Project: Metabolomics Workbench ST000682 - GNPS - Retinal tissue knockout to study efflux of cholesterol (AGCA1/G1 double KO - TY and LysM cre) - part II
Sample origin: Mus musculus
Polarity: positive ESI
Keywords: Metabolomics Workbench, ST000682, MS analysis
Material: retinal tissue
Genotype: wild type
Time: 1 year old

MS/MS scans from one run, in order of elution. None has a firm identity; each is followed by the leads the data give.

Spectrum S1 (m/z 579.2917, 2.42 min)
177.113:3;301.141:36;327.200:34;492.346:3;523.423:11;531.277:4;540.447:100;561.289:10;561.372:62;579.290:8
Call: Tentative composition C32H44NaO8+. This ion alone may not settle the call. Some main peaks are unassigned, so the spectrum may be mixed.

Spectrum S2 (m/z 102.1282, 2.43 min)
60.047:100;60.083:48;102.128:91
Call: Tentative composition C6H16N+. Some main peaks are unassigned, so the spectrum may be mixed.

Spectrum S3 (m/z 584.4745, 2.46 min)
219.175:100 "C15H23O+";220.177:33;567.444:4;584.471:18 "C30H66NO9+ (precursor)"
Call: Ion C30H66NO9+, likely [M+NH4]+ of C30H62O9; structure open. A better scan would help confirm this. Confidence 0.74.
Structure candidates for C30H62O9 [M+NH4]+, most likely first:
0.31 CCCCCCCCCCCCCCOCCOCCOCCOCCOCCOCCOCCOCCO
0.03 CCCCCCCCCCCCC(C)OCCOCCOCCOCCOCCOCCOCCOCCO (in silico)
0.66 not listed

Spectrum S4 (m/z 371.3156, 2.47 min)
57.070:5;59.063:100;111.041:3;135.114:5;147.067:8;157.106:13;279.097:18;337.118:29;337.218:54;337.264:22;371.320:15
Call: Tentative composition C22H43O4+. This ion alone may not settle the call. Some main peaks are unassigned, so the spectrum may be mixed.

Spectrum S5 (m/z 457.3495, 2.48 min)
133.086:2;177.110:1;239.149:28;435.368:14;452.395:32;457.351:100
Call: Ion C24H50NaO6+, likely [M+Na]+ of C24H50O6; structure open.

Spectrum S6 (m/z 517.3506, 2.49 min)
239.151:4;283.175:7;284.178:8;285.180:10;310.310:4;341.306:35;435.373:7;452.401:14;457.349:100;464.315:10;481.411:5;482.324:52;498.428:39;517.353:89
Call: Ion formula C26H54KO7+; adduct and structure open. This ion alone may not settle the call.

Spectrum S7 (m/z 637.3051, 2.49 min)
337.025:4;393.088:4 "C15H23O8P2+";457.353:3;469.120:3 "C21H27O8P2+";517.354:4;525.181:15 "C25H35O8P2+";581.244:54 "C29H43O8P2+ loss of C4H8";637.307:100 "C33H51O8P2+ (precursor)"
Call: Tentative composition C33H51O8P2+. This ion alone may not settle the call. Confidence 0.76.

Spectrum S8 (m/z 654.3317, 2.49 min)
337.025:7;393.087:8 "C15H23O8P2+";469.119:6 "C21H27O8P2+";525.181:24 "C25H35O8P2+";581.243:72 "C29H43O8P2+ loss of C4H11N";635.279:3;637.306:100 "C33H51O8P2+ loss of NH3";638.764:4;638.958:6;639.341:3;654.333:26 "C33H54NO8P2+ (precursor)"
Call: [M+NH4]+ of C33H50O8P2; best candidate, uncertain: CC(C)(C)c1ccc(OP2(=O)OCC3(CO2)COP(=O)(Oc2ccc(C(C)(C)C)cc2C(C)(C)C)OC3)c(C(C)(C)C)c1. Confidence 0.63.
Structure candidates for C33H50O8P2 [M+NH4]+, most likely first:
0.63 CC(C)(C)c1ccc(OP2(=O)OCC3(CO2)COP(=O)(Oc2ccc(C(C)(C)C)cc2C(C)(C)C)OC3)c(C(C)(C)C)c1
0.37 not listed
